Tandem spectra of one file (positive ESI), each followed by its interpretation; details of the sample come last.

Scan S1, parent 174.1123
72.081,4
72.938,3
84.045,16 [C4H6NO+ (loss of C4H10O2)]
85.029,3
86.061,5 [C4H8NO+ (loss of C4H8O2)]
86.097,25 [C5H12N+ (loss of C3H4O3)]
91.055,5 [C7H7+ (loss of CH9NO3)]
96.045,6 [C5H6NO+ (loss of C3H10O2)]
97.008,6
100.076,100 [C5H10NO+ (loss of C3H6O2)]
111.985,3
114.055,4
115.076,6 [C6H11O2+ (loss of C2H5NO)]
118.065,6
120.024,10
128.051,4
128.071,6 [C6H10NO2+ (loss of C2H6O)]
128.107,11 [C7H14NO+ (loss of CH2O2)]
128.144,3
132.045,6
132.102,5 [C6H14NO2+ (loss of C2H2O)]
146.060,48
151.055,7
156.011,10
156.065,4
156.102,8 [C8H14NO2+ (loss of H2O)]
174.113,25 [C8H16NO3+ (precursor)]
Identity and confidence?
Likely formula C8H15NO3 ([M+H]+, ion C8H16NO3+). A better scan would help confirm this. Observed at 0.6 min.
Ranked candidates for C8H15NO3 [M+H]+: 0.14 N-acetyl-l-leucine, CC(=O)NC(CC(C)C)C(=O)O | 0.86 none of these

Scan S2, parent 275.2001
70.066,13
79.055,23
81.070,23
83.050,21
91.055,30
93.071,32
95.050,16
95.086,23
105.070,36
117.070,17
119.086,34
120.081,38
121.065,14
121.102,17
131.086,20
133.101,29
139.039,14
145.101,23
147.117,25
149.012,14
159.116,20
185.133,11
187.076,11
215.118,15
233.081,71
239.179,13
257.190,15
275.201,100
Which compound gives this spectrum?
Mass differences fit H2O to 257.190, 2 H2O to 239.179. Fragments with one fitting formula: 147.117 C11H15+, 145.101 C11H13+, 133.101 C10H13+, 131.086 C10H11+, 121.102 C9H13+, 121.065 C8H9O+, 119.086 C9H11+, 117.070 C9H9+, 105.070 C8H9+, 95.086 C7H11+, 95.050 C6H7O+, 93.071 C7H9+, 91.055 C7H7+, 81.070 C6H9+, 79.055 C6H7+. Formula: undetermined. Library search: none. Observed at 0.7 min.

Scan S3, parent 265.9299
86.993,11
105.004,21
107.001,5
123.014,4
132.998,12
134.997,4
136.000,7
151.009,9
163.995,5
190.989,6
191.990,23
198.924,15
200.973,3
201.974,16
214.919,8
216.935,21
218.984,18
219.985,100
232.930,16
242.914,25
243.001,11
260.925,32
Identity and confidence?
Reads as inorganic or metal-containing ion. Observed at 0.9 min.

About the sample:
Species named by the depositors: Streptomyces
Acquired on: Q Exactive
Genotype: wild type
Extract: methanol
Dataset: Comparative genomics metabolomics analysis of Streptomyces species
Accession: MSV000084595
